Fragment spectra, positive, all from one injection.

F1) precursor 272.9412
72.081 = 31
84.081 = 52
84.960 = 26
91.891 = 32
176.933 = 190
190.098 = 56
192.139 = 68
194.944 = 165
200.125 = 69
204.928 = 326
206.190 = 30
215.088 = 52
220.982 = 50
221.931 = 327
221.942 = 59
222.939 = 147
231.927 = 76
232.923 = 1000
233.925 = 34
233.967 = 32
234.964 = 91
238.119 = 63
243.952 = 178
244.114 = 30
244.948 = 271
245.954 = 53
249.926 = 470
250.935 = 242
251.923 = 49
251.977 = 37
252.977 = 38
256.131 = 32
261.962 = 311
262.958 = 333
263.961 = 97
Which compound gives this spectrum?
Reads as inorganic or metal-containing ion. Confidence 0.80. It comes off at 0.2 min.

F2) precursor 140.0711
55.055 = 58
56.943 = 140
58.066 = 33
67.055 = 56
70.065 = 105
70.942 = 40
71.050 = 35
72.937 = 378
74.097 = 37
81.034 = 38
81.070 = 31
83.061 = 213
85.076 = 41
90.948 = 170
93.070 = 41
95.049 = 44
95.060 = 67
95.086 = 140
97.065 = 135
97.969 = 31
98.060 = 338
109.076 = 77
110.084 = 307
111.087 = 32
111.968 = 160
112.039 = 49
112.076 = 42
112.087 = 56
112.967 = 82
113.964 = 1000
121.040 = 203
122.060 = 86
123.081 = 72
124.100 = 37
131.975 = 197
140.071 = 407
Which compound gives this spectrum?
Ion formula probably C7H10NO2+. Another ion of the same compound would help confirm this. It comes off at 0.6 min.

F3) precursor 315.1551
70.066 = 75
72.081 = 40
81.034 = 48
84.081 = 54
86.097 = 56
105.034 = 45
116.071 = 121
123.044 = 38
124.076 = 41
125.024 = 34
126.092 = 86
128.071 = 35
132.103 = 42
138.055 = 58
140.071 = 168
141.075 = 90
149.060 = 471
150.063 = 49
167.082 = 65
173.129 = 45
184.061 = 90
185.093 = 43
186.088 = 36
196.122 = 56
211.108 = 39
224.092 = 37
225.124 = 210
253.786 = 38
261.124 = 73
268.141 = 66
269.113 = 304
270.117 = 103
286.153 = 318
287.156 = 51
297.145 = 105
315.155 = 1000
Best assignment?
Ion formula probably C14H23N2O6+. Confidence 0.59. It comes off at 0.8 min.
Assigned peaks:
  315.155 = C14H23N2O6+ (precursor)
  297.145 = C14H21N2O5+ loss of H2O
  286.153 = C13H22N2O5+•
  269.113 = C12H17N2O5+ loss of C2H6O
  268.141 = C13H20N2O4+•
  261.124 = C14H17N2O3+ loss of 3 H2O
  225.124 = C11H17N2O3+ loss of C3H6O3
  224.092 = C11H14NO4+ loss of C3H9NO2
  211.108 = C10H15N2O3+
  196.122 = C10H16N2O2+•
  185.093 = C8H13N2O3+
  184.061 = C8H10NO4+
  173.129 = C8H17N2O2+
  167.082 = C8H11N2O2+
  149.060 = C9H9O2+
  140.071 = C7H10NO2+
  138.055 = C7H8NO2+
  132.103 = C6H14NO2+
  128.071 = C6H10NO2+
  126.092 = C7H12NO+
  125.024 = C6H5O3+
  124.076 = C7H10NO+
  123.044 = C7H7O2+
  116.071 = C5H10NO2+
  105.034 = C7H5O+
  86.097 = C5H12N+
  84.081 = C5H10N+
  81.034 = C5H5O+
  72.081 = C4H10N+
  70.066 = C4H8N+

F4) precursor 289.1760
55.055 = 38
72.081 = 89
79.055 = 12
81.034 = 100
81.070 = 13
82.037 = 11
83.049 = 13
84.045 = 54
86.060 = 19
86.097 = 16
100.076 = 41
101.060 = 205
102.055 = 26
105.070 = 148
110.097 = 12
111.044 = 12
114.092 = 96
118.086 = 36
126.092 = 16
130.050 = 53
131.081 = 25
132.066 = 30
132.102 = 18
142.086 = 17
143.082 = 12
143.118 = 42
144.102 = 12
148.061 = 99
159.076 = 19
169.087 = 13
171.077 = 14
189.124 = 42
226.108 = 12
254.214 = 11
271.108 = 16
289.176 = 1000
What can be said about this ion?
C13H25N2O5+; most likely C13H24N2O5 as [M+H]+. No structure assigned. Confidence 0.70. It comes off at 0.9 min.
Assigned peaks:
  289.176 = C13H25N2O5+ (precursor)
  226.108 = C11H16NO4+ loss of C2H9NO
  189.124 = C8H17N2O3+
  171.077 = C7H11N2O3+
  169.087 = C9H13O3+
  159.076 = C6H11N2O3+
  148.061 = C5H10NO4+
  144.102 = C7H14NO2+
  143.118 = C7H15N2O+
  143.082 = C6H11N2O2+
  142.086 = C7H12NO2+
  132.102 = C6H14NO2+
  132.066 = C5H10NO3+
  131.081 = C5H11N2O2+
  130.050 = C5H8NO3+
  126.092 = C7H12NO+
  118.086 = C5H12NO2+
  114.092 = C6H12NO+
  111.044 = C6H7O2+
  110.097 = C7H12N+
  105.070 = C8H9+
  102.055 = C4H8NO2+
  101.060 = C5H9O2+
  100.076 = C5H10NO+
  86.097 = C5H12N+
  86.060 = C4H8NO+
  84.045 = C4H6NO+
  83.049 = C5H7O+
  81.070 = C6H9+
  81.034 = C5H5O+
  79.055 = C6H7+
  72.081 = C4H10N+
  55.055 = C4H7+

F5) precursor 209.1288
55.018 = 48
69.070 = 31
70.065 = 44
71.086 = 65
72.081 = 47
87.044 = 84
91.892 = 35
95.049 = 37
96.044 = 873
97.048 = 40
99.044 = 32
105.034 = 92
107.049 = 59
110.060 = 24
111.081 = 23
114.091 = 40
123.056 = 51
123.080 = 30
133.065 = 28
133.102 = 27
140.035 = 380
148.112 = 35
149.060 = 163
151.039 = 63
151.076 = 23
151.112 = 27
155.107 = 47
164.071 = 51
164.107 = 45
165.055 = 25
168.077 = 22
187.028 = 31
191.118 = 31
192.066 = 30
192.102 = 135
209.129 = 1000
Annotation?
Ion formula probably C11H17N2O2+. Confidence 0.79. It comes off at 1.1 min.
Assigned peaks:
  209.129 = C11H17N2O2+ (precursor)
  192.102 = C11H14NO2+ loss of NH3
  164.107 = C10H14NO+ loss of CH3NO
  164.071 = C9H10NO2+ loss of C2H7N
  155.107 = C9H15O2+ loss of C2H2N2
  149.060 = C9H9O2+ loss of C2H8N2
  148.112 = C10H14N+ loss of CH3NO2
  123.056 = C6H7N2O+ loss of C5H10O
  114.091 = C6H12NO+ loss of C5H5NO
  107.049 = C7H7O+
  105.034 = C7H5O+
  96.044 = C5H6NO+
  95.049 = C6H7O+
  87.044 = C4H7O2+
  72.081 = C4H10N+
  71.086 = C5H11+
  70.065 = C4H8N+
  55.018 = C3H3O+

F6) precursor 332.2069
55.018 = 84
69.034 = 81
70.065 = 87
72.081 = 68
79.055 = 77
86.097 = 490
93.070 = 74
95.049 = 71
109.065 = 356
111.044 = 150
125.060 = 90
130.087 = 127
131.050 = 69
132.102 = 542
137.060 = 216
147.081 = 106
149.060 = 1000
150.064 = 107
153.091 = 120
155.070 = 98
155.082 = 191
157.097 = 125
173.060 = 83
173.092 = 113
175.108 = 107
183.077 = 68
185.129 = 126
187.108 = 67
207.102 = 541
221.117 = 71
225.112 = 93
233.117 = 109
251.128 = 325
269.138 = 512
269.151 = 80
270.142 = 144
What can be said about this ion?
Ion formula probably C16H30NO6+. Confidence 0.57. It comes off at 1.2 min.
Assigned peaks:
  269.138 = C14H21O5+ loss of C2H9NO
  251.128 = C14H19O4+ loss of C2H11NO2
  233.117 = C14H17O3+ loss of C2H13NO3
  221.117 = C13H17O3+
  173.060 = C11H9O2+
  155.070 = C8H11O3+
  153.091 = C9H13O2+
  149.060 = C9H9O2+
  147.081 = C10H11O+
  137.060 = C8H9O2+
  132.102 = C6H14NO2+
  131.050 = C9H7O+
  130.087 = C6H12NO2+
  125.060 = C7H9O2+
  111.044 = C6H7O2+
  109.065 = C7H9O+
  95.049 = C6H7O+
  93.070 = C7H9+
  86.097 = C5H12N+
  79.055 = C6H7+
  72.081 = C4H10N+
  70.065 = C4H8N+
  69.034 = C4H5O+
  55.018 = C3H3O+

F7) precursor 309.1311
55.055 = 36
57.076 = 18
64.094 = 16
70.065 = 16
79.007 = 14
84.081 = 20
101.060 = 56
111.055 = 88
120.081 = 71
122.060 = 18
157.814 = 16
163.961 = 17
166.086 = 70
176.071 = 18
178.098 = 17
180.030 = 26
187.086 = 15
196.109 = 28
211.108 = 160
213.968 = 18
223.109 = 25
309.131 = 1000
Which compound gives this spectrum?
Small ions: 122.060 C7H8NO+, 120.081 C8H10N+, 111.055 C5H7N2O+, 101.060 C5H9O2+, 84.081 C5H10N+, 70.065 C4H8N+, 55.055 C4H7+. Commonly read as 120.081 (phenylalanine immonium), though other structures fit. Tentative formulas, best first: C12H17N6O4+ (82% of fragment height). It comes off at 1.3 min.

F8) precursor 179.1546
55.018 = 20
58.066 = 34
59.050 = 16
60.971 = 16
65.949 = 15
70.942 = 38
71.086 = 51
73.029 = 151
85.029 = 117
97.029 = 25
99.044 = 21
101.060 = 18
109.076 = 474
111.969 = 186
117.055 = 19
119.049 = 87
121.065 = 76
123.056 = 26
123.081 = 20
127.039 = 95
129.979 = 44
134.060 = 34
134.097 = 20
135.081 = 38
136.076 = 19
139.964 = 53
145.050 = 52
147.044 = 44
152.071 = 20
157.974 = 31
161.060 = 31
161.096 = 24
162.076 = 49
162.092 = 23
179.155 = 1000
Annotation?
Small ions: 109.076 C6H9N2+, 71.086 C5H11+, 58.066 C3H8N+. It comes off at 1.3 min.

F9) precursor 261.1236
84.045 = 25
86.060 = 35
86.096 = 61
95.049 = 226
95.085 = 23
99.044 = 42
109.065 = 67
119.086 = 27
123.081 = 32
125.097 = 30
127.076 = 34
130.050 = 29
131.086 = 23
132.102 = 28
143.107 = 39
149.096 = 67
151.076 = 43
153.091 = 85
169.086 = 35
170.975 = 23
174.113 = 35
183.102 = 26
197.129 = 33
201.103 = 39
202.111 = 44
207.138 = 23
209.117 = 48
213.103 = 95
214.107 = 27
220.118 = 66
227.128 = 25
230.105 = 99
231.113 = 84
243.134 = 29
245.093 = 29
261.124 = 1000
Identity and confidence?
C14H17N2O3+; most likely C14H16N2O3 as [M+H]+. No structure assigned. Confidence 0.81. It comes off at 1.5 min.
Assigned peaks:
  261.124 = C14H17N2O3+ (precursor)
  245.093 = C13H13N2O3+ loss of CH4
  231.113 = C13H15N2O2+ loss of CH2O
  230.105 = C13H14N2O2+•
  213.103 = C13H13N2O+ loss of CH4O2
  202.111 = C12H14N2O+•
  201.103 = C12H13N2O+ loss of C2H4O2
  183.102 = C10H15O3+ loss of C4H2N2
  169.086 = C9H13O3+ loss of C5H4N2
  153.091 = C9H13O2+
  151.076 = C9H11O2+
  149.096 = C10H13O+
  131.086 = C10H11+
  130.050 = C5H8NO3+
  127.076 = C7H11O2+
  125.097 = C8H13O+
  123.081 = C8H11O+
  119.086 = C9H11+
  109.065 = C7H9O+
  99.044 = C5H7O2+
  95.085 = C7H11+
  95.049 = C6H7O+
  86.096 = C5H12N+
  86.060 = C4H8NO+
  84.045 = C4H6NO+

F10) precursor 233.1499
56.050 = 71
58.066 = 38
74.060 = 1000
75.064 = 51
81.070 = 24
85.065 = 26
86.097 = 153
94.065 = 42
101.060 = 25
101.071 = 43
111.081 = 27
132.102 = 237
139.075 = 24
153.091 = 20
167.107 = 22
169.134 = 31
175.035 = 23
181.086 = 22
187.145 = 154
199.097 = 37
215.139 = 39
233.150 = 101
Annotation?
C10H21N2O4+; most likely C10H20N2O4 as [M+H]+. No structure assigned. Likely class: Carboxylic acids and derivatives. Confidence 0.96. It comes off at 1.5 min.
Assigned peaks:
  233.150 = C10H21N2O4+ (precursor)
  187.145 = C9H19N2O2+ loss of CH2O2
  132.102 = C6H14NO2+
  101.071 = C4H9N2O+
  94.065 = C6H8N+
  86.097 = C5H12N+
  74.060 = C3H8NO+
  56.050 = C3H6N+
Possible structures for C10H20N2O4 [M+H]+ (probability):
  0.30 Threonylleucine, CC(C)CC(NC(=O)C(N)C(C)O)C(=O)O
  0.10 Thr-Ile, CCC(C)C(NC(=O)C(N)C(C)O)C(=O)O
  0.60 other

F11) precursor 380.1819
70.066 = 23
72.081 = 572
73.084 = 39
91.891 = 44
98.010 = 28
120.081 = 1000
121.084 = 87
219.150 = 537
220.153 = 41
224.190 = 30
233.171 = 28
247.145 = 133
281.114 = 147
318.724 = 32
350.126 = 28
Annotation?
Tentatively Val-Phe-Asp, CC(C)C(N)C(=O)NC(Cc1ccccc1)C(=O)NC(CC(=O)O)C(=O)O or a related isomer (C18H25N3O6, [M+H]+). Likely class: Polypeptides. Confidence 0.62. It comes off at 1.5 min.
Assigned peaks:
  281.114 = C13H17N2O5+ loss of C5H9NO
  247.145 = C14H19N2O2+
  219.150 = C13H19N2O+
  120.081 = C8H10N+
  72.081 = C4H10N+
Possible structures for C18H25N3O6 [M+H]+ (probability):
  0.62 Val-Phe-Asp, CC(C)C(N)C(=O)NC(Cc1ccccc1)C(=O)NC(CC(=O)O)C(=O)O
  0.38 other

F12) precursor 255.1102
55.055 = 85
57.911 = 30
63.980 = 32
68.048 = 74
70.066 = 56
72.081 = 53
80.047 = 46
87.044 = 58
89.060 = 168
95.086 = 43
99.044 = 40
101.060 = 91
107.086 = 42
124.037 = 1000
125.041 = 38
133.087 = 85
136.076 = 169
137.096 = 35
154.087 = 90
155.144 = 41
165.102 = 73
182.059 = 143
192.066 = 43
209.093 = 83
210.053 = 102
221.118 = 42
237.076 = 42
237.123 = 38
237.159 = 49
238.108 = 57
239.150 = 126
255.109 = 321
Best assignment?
Tentatively 2-(dimethylamino)-3-(1H-indol-3-yl)propanoic acid, CN(C)C(Cc1c[nH]c2ccccc12)C(=O)O or a related isomer (C13H16N2O2, [M+Na]+). Confidence 0.51. It comes off at 1.7 min.
Assigned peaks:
  255.109 = C13H16N2NaO2+ (precursor)
  210.053 = C11H9NNaO2+ loss of C2H7N
  182.059 = C10H9NNaO+ loss of C3H7NO
  165.102 = C9H13N2O+ loss of C4H3NaO
  154.087 = C8H12NO2+
  136.076 = C8H10NO+
  124.037 = C4H7NNaO2+
  107.086 = C8H11+
  101.060 = C5H9O2+
  99.044 = C5H7O2+
  95.086 = C7H11+
  87.044 = C4H7O2+
  80.047 = C3H7NNa+
  72.081 = C4H10N+
  70.066 = C4H8N+
  68.048 = C2H7NNa+
  55.055 = C4H7+
Possible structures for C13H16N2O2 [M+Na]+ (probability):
  0.44 2-(dimethylamino)-3-(1H-indol-3-yl)propanoic acid, CN(C)C(Cc1c[nH]c2ccccc12)C(=O)O
  0.07 2-(ethylamino)-3-(1H-indol-3-yl)propanoic acid, CCNC(Cc1c[nH]c2ccccc12)C(=O)O
  0.49 other

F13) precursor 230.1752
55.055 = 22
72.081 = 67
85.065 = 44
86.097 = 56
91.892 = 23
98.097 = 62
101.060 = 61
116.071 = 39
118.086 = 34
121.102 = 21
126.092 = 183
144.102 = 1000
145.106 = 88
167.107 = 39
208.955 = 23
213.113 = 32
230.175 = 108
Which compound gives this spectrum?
C12H24NO3+; most likely C12H23NO3 as [M+H]+. No structure assigned. Confidence 0.73. It comes off at 1.8 min.
Assigned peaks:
  230.175 = C12H24NO3+ (precursor)
  144.102 = C7H14NO2+ loss of C5H10O
  126.092 = C7H12NO+
  101.060 = C5H9O2+
  98.097 = C6H12N+
  86.097 = C5H12N+
  85.065 = C5H9O+
  72.081 = C4H10N+

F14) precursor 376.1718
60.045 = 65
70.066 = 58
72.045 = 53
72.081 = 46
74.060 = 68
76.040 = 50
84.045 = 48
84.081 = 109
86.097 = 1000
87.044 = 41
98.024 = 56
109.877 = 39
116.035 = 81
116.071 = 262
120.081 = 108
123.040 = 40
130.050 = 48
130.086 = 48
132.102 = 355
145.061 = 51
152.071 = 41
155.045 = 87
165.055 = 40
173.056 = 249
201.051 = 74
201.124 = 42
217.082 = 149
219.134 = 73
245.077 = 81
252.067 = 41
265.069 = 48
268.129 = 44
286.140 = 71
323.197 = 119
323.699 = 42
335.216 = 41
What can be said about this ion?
C15H26N3O8+; most likely C15H25N3O8 as [M+H]+. No structure assigned. Confidence 0.81. It comes off at 2.0 min.
Assigned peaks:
  286.140 = C12H20N3O5+ loss of C3H6O3
  268.129 = C12H18N3O4+
  245.077 = C9H13N2O6+
  219.134 = C9H19N2O4+
  217.082 = C8H13N2O5+
  201.124 = C9H17N2O3+
  201.051 = C7H9N2O5+
  173.056 = C6H9N2O4+
  165.055 = C9H9O3+
  155.045 = C6H7N2O3+
  152.071 = C8H10NO2+
  145.061 = C5H9N2O3+
  132.102 = C6H14NO2+
  130.086 = C6H12NO2+
  130.050 = C5H8NO3+
  120.081 = C8H10N+
  116.071 = C5H10NO2+
  116.035 = C4H6NO3+
  98.024 = C4H4NO2+
  87.044 = C4H7O2+
  86.097 = C5H12N+
  84.081 = C5H10N+
  84.045 = C4H6NO+
  76.040 = C2H6NO2+
  74.060 = C3H8NO+
  72.081 = C4H10N+
  72.045 = C3H6NO+
  70.066 = C4H8N+
  60.045 = C2H6NO+
Possible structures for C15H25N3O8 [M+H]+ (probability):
  0.06 CC(C)CC(NC(=O)CCC(N)C(=O)O)C(=O)NC(CC(=O)O)C(=O)O
  0.06 Leu-Asp-Glu, CC(C)CC(N)C(=O)NC(CC(=O)O)C(=O)NC(CCC(=O)O)C(=O)O
  0.03 CCC(C)C(NC(=O)C(CC(=O)O)NC(=O)CNC(=O)C(C)O)C(=O)O (in silico)
  0.85 other

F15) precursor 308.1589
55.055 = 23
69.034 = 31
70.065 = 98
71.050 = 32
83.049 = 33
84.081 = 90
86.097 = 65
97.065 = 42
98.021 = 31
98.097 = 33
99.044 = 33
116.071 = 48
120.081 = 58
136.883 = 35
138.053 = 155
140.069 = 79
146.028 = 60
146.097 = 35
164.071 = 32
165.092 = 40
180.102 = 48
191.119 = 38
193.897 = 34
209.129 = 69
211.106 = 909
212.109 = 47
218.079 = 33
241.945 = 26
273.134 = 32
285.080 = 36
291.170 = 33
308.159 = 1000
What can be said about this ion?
Ion formula probably C13H23N3NaO4+. Confidence 0.59. It comes off at 2.2 min.
Assigned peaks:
  308.159 = C13H23N3NaO4+ (precursor)
  211.106 = C8H16N2NaO3+ loss of C5H7NO
  209.129 = C11H17N2O2+ loss of C2H6NNaO2
  191.119 = C11H15N2O+
  180.102 = C10H14NO2+
  165.092 = C10H13O2+
  140.069 = C5H11NNaO2+
  138.053 = C5H9NNaO2+
  120.081 = C8H10N+
  116.071 = C5H10NO2+
  97.065 = C6H9O+
  86.097 = C5H12N+
  84.081 = C5H10N+
  70.065 = C4H8N+
Possible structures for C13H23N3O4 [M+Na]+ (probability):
  0.05 CC(C)CC(N)C(=O)NCC(=O)N1CCCC1C(=O)O
  0.04 Ile-Pro-Gly, CCC(C)C(N)C(=O)N1CCCC1C(=O)NCC(=O)O
  0.04 Ile-Gly-Pro, CCC(C)C(N)C(=O)NCC(=O)N1CCCC1C(=O)O
  0.87 other

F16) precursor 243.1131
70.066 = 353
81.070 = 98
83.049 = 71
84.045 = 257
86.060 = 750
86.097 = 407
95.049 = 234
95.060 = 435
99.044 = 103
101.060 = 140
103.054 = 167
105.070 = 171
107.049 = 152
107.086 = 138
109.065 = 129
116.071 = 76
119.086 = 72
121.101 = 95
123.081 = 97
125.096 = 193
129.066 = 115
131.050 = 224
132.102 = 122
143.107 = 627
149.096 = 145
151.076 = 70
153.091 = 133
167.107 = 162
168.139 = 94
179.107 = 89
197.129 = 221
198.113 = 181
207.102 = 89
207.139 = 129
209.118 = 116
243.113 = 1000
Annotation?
Ion formula probably C14H15N2O2+. Confidence 0.59. It comes off at 2.3 min.
Assigned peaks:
  243.113 = C14H15N2O2+ (precursor)
  151.076 = C9H11O2+ loss of C5H4N2
  149.096 = C10H13O+ loss of C4H2N2O
  131.050 = C9H7O+
  129.066 = C5H9N2O2+
  123.081 = C8H11O+
  119.086 = C9H11+
  116.071 = C5H10NO2+
  109.065 = C7H9O+
  107.086 = C8H11+
  107.049 = C7H7O+
  105.070 = C8H9+
  103.054 = C8H7+
  101.060 = C5H9O2+
  99.044 = C5H7O2+
  95.060 = C5H7N2+
  95.049 = C6H7O+
  86.060 = C4H8NO+
  84.045 = C4H6NO+
  83.049 = C5H7O+
  81.070 = C6H9+
  70.066 = C4H8N+

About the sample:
Source: Homo sapiens
Mass spectrometer: Q Exactive
Study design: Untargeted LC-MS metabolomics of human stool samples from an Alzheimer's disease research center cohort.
This injection: material: stool
Study: U19 Stanford ADRC Samples
Repository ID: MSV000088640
